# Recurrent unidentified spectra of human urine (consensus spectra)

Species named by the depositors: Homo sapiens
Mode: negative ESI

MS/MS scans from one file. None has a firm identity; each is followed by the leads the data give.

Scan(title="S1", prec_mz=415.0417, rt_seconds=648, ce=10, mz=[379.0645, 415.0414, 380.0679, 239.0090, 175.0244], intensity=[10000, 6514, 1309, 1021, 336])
Precursor loses HCl to 379.0645, C6H8O6 to 239.0090.

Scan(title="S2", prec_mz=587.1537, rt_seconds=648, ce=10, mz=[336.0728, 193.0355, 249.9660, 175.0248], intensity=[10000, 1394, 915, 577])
Ranked ion formulas (unconfirmed): C24H31N2O13S- (score 0.08, explains 100%).

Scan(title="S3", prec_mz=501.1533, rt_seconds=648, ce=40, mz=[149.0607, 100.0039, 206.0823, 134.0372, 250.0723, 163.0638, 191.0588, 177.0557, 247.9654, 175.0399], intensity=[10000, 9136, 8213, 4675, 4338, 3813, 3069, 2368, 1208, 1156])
By mass alone: 100.0039 C3H2NO3-. Ranked ion formulas (unconfirmed): C24H25N2O10- (score 0.13, explains 93%).

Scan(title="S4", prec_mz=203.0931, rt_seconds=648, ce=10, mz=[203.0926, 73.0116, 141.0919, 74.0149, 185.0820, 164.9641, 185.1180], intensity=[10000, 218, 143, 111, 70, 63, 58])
Tentative composition C9H15O5-.

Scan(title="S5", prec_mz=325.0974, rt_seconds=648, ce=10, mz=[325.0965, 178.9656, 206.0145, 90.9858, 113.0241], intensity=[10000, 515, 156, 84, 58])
Ion C12H21O8S-, likely [M-H]- of C12H22O8S; structure open. This scan alone may not settle the call. Confidence 0.93.
Peaks: 90.9858 C2H3O2S- | 113.0241 C5H5O3- | 178.9656 C4H3O6S- | 325.0965 C12H21O8S- precursor

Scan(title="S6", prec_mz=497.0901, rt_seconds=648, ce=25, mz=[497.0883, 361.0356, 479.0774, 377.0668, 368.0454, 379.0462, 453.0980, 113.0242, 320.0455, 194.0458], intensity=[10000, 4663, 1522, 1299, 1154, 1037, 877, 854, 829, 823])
Precursor loses H2O to 479.0774, CO2 to 453.0980, C5H7NO3 to 368.0454. By mass alone: 113.0242 C5H5O3-. Ranked ion formulas (unconfirmed): C16H21N2O16- (score 0.41, explains 95%).

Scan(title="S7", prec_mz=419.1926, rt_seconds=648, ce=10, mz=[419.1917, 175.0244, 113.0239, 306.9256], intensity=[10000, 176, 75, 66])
Ion C19H31O10-, likely [M-H]- of C19H32O10; structure open. Confidence 0.86.
Peaks: 113.0239 C5H5O3- | 175.0244 C6H7O6- | 419.1917 C19H31O10- precursor

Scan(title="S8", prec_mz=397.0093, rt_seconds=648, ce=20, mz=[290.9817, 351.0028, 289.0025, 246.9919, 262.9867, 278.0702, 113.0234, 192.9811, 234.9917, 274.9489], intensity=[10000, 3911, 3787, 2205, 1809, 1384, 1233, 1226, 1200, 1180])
Precursor loses CH2O2 to 351.0028. Ranked ion formulas (unconfirmed): C16H14ClN2O4S2- (score 0.39, explains 97%).
